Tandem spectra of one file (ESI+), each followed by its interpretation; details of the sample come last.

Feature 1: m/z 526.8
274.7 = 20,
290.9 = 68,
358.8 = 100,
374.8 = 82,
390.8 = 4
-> Reads as inorganic or metal-containing ion.

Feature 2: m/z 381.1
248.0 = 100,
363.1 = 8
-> Reads as inorganic or metal-containing ion.

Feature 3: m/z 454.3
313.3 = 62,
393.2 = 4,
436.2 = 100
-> Tentative composition C21H45NO7P+.

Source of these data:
Mass spectrometer: LTQ-FT
